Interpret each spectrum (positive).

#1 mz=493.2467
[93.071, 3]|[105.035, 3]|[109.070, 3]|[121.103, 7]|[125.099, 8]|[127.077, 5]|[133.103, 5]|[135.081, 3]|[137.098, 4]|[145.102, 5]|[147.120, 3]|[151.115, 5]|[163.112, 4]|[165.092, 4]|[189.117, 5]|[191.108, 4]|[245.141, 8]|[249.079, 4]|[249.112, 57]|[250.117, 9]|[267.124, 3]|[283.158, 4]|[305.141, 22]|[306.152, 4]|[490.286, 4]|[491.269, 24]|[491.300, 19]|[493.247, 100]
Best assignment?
Ion C24H38NaO9+, likely [M+Na]+ of C24H38O9; structure open. A better scan would help confirm this. Estimated probability 0.74. Retention time: 5.2 min.
Peak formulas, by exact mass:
- 93.071: C7H9+
- 105.035: C7H5O+
- 121.103: C9H13+
- 127.077: C7H11O2+
- 133.103: C10H13+
- 135.081: C9H11O+
- 137.098: C9H13O+
- 145.102: C11H13+
- 163.112: C11H15O+
- 165.092: C10H13O2+
- 191.108: C12H15O2+
- 245.141: C12H21O5+
- 249.079: C13H13O5+
- 267.124: C14H19O5+
- 283.158: C15H23O5+
- 305.141: C17H21O5+
- 493.247: C24H38NaO9+ precursor

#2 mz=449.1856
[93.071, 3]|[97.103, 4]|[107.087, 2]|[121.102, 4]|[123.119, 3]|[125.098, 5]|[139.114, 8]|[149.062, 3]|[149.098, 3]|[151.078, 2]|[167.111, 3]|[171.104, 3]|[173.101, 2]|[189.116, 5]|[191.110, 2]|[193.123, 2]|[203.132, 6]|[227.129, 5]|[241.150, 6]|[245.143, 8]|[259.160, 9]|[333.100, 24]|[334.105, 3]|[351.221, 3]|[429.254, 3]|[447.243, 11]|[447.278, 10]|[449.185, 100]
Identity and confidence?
By mass alone: 121.102 C9H13+, 107.087 C8H11+, 97.103 C7H13+, 93.071 C7H9+. Retention time: 5.1 min.

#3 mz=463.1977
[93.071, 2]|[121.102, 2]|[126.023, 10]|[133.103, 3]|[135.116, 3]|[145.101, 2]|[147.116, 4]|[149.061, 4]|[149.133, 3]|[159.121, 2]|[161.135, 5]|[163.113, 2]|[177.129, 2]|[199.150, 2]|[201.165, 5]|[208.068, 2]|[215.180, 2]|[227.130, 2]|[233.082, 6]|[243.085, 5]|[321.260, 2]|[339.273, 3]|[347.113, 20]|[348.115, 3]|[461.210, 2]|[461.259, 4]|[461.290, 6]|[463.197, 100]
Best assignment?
Tentative composition C22H32NaO9+. A better scan would help confirm this. Estimated probability 0.76. Retention time: 5.4 min.
Peak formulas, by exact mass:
- 93.071: C7H9+
- 121.102: C9H13+
- 133.103: C10H13+
- 145.101: C11H13+
- 149.061: C9H9O2+
- 149.133: C11H17+
- 161.135: C12H17+
- 163.113: C11H15O+
- 177.129: C12H17O+
- 199.150: C15H19+
- 201.165: C15H21+
- 227.130: C12H19O4+
- 347.113: C16H20NaO7+
- 463.197: C22H32NaO9+ precursor

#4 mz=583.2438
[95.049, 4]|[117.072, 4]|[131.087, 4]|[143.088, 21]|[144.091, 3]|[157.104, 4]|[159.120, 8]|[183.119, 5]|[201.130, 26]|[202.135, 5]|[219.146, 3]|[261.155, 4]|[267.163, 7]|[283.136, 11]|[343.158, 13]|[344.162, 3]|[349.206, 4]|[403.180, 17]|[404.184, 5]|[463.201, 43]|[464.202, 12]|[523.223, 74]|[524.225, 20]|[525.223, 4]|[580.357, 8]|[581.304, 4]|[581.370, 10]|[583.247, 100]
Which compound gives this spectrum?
Tentative formulas, best first: C26H39N4O9S+ 0.23. Neutral losses: C2H4O2 to 523.223, C6H12O6 to 403.180. Retention time: 5.1 min.

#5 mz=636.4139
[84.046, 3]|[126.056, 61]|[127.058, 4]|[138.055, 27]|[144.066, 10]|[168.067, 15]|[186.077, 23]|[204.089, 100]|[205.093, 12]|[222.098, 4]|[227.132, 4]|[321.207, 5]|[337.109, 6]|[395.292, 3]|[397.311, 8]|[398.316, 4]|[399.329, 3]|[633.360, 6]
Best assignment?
Tentative formulas, best first: C35H58NO9+ 0.11. Retention time: 5.4 min.

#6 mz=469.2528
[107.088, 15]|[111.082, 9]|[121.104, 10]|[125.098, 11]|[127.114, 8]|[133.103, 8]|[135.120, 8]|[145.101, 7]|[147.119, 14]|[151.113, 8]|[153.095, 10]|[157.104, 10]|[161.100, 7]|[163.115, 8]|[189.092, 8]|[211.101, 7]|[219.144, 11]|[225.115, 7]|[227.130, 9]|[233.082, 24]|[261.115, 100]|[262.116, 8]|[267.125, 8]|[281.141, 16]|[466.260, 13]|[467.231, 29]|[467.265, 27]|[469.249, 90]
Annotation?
By mass alone: 125.098 C8H13O+. Retention time: 5.1 min.

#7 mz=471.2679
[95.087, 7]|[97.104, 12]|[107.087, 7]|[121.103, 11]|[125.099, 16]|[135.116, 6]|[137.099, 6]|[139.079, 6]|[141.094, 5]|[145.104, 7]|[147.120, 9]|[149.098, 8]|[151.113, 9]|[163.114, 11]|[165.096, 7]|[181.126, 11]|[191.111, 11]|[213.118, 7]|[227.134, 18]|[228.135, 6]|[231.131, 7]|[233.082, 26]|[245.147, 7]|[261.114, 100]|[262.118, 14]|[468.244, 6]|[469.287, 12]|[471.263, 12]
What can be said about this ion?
By mass alone: 121.103 C9H13+, 107.087 C8H11+, 95.087 C7H11+. Retention time: 5.0 min.

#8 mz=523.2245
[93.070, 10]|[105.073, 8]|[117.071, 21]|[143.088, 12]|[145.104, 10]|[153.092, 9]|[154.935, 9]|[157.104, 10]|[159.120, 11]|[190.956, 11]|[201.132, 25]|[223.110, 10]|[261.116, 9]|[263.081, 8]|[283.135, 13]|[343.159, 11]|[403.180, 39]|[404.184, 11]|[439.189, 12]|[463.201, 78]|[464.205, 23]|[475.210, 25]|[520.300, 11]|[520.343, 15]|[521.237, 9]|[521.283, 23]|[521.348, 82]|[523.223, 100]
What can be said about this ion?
Neutral losses: C2H4O2 to 463.201, C6H12O6 to 343.159. Retention time: 5.0 min.

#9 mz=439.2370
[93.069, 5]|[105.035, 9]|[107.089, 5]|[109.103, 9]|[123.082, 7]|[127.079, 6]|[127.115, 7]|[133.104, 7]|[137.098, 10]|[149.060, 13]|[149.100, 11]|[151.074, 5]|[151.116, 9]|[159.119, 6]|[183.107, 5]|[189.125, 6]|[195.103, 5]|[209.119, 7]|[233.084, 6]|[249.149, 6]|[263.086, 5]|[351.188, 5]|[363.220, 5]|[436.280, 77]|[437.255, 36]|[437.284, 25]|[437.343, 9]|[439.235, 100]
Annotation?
By mass alone: 123.082 C8H11O+, 109.103 C8H13+. Retention time: 5.2 min.

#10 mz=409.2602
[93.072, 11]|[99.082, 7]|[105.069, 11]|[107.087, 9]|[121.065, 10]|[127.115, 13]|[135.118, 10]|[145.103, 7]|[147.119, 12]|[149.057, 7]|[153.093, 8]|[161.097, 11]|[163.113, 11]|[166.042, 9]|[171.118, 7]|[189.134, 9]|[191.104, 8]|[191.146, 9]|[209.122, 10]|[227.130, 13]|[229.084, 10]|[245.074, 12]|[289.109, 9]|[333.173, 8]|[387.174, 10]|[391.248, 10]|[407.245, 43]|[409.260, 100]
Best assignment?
Tentative composition C23H37O6+. A better scan would help confirm this. Retention time: 5.3 min.

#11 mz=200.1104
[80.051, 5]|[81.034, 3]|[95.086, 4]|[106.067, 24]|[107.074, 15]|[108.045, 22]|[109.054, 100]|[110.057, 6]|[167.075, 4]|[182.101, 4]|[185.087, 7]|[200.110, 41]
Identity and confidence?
Tentative formulas, best first: C10H18NOS+ 0.89. Assuming C10H18NOS+: peaks explained: 108.045 C6H6NO+, 80.051 C5H6N+. Retention time: 5.1 min.

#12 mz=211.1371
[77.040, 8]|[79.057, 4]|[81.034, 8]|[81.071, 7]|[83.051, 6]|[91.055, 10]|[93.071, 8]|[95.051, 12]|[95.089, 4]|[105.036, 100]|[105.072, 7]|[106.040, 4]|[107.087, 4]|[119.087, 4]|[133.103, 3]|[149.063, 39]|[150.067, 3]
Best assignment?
By mass alone: 83.051 C5H7O+. Retention time: 5.0 min.

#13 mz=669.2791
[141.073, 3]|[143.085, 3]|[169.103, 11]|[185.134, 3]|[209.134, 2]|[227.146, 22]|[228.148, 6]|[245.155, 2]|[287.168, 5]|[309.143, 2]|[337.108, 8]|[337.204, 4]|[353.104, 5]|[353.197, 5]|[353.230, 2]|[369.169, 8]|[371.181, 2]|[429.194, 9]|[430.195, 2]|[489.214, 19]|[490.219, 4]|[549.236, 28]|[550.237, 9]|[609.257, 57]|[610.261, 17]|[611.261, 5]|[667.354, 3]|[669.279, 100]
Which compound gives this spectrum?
Tentative composition C30H46NaO15+. A better scan would help confirm this. Estimated probability 0.70. Retention time: 5.3 min.
Peak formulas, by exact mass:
- 169.103: C13H13+
- 185.134: C14H17+
- 227.146: C16H19O+
- 245.155: C16H21O2+
- 337.204: C19H29O5+
- 369.169: C20H26NaO5+
- 489.214: C24H34NaO9+
- 669.279: C30H46NaO15+ precursor

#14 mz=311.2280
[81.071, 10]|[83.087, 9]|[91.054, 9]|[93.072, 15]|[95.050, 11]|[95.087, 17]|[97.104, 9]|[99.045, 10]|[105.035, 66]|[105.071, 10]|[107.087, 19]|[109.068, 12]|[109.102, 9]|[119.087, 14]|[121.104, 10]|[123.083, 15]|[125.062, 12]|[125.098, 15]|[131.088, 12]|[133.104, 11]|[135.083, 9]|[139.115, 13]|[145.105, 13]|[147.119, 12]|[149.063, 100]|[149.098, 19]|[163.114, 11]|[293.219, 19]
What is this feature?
Neutral losses: H2O to 293.219. By mass alone: 107.087 C8H11+, 95.087 C7H11+, 83.087 C6H11+. Retention time: 4.9 min.

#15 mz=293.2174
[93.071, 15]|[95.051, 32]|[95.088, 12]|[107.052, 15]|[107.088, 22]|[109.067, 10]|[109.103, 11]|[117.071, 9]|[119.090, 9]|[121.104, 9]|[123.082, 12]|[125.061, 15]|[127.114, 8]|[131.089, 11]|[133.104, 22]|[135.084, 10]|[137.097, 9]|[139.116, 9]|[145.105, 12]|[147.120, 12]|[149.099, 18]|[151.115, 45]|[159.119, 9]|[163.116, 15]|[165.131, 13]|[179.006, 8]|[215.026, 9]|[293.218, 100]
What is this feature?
By mass alone: 93.071 C7H9+. Retention time: 4.9 min.

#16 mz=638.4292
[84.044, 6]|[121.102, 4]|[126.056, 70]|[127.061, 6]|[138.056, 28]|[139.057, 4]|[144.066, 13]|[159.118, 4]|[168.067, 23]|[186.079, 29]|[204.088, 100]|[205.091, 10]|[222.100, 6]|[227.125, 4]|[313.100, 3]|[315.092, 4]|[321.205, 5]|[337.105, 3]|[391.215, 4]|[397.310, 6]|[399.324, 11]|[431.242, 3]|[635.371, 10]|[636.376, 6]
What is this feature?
Ion C35H60NO9+, likely [M+H]+ of C35H59NO9; structure open. Estimated probability 0.83. Retention time: 5.4 min.
Peak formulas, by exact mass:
- 84.044: C4H6NO+
- 126.056: C6H8NO2+
- 138.056: C7H8NO2+
- 144.066: C6H10NO3+
- 168.067: C8H10NO3+
- 186.079: C8H12NO4+
- 204.088: C8H14NO5+
- 222.100: C8H16NO6+
- 321.205: C19H29O4+
- 397.310: C27H41O2+
- 399.324: C27H43O2+
Possible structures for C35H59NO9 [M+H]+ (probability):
- CC(=O)NC1C(OC2CC3CC(O)CCC3(C)C3CCC4(C)C(C(C)CCCC(C)C(=O)O)CCC4C23)OC(CO)C(O)C1O (in silico): 0.09
- CC(=O)NC1C(OC2CCC3(C)C(C2)CC(O)C2C3CCC3(C)C(C(C)CCCC(C)C(=O)O)CCC23)OC(CO)C(O)C1O (in silico): 0.03
- other: 0.88

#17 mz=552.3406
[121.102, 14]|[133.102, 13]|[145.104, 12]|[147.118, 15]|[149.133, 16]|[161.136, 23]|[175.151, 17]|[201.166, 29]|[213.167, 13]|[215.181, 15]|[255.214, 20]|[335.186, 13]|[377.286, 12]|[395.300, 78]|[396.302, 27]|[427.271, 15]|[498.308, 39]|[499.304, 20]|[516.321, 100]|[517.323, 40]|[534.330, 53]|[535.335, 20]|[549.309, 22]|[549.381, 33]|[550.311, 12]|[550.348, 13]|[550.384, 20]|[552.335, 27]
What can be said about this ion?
Tentative composition C30H50NO6S+. Estimated probability 0.87. Retention time: 5.2 min.
Peak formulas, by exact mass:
- 121.102: C9H13+
- 133.102: C10H13+
- 145.104: C8H17S+
- 147.118: C11H15+
- 149.133: C11H17+
- 161.136: C9H21S+
- 175.151: C10H23S+
- 213.167: C13H25S+
- 427.271: C27H39O2S+
- 498.308: C30H44NO3S+ (3 H2O lost)
- 516.321: C30H46NO4S+ (2 H2O lost)
- 534.330: C30H48NO5S+ (H2O lost)
- 552.335: C30H50NO6S+ precursor

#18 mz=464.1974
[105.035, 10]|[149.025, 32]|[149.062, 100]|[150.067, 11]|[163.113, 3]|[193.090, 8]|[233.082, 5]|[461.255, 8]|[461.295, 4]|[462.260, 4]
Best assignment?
Ion C23H30NO9+, likely [M+NH4]+ of C23H26O9; structure open. Class: Benzene and substituted derivatives. A better scan would help confirm this. Estimated probability 0.85. Retention time: 5.2 min.
Peak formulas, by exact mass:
- 105.035: C7H5O+
- 149.025: C8H5O3+
- 149.062: C9H9O2+
- 233.082: C13H13O4+
Possible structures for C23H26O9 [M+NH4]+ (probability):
- O=C(OCCOCCOC(=O)c1ccccc1C(=O)OCCOCCO)c1ccccc1 (in silico): 0.07
- O=C(OCCOCCOCCOCCOC(=O)c1ccccc1C(=O)O)c1ccccc1 (in silico): 0.06
- other: 0.87

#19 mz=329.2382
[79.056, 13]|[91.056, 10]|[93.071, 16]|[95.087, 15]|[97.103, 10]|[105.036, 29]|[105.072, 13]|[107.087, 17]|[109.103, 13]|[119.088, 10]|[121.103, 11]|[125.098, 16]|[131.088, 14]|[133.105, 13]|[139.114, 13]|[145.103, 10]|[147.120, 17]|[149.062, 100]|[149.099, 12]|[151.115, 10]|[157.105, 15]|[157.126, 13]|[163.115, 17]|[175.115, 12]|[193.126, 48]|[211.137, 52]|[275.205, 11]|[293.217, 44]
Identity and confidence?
Neutral losses: 2 H2O to 293.217, 3 H2O to 275.205. By mass alone: 121.103 C9H13+, 109.103 C8H13+, 107.087 C8H11+, 97.103 C7H13+, 95.087 C7H11+, 93.071 C7H9+, 79.056 C6H7+. Retention time: 5.0 min.

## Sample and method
Sample origin: Homo sapiens
Mass spectrometer: maXis
Preparation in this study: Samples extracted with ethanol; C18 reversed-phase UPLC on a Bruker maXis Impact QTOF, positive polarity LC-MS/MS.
Sample metadata: material: feces; clinical group: healthy late preterm infant; method: C18 RP-UPLC maXis Impact positive mode
MassIVE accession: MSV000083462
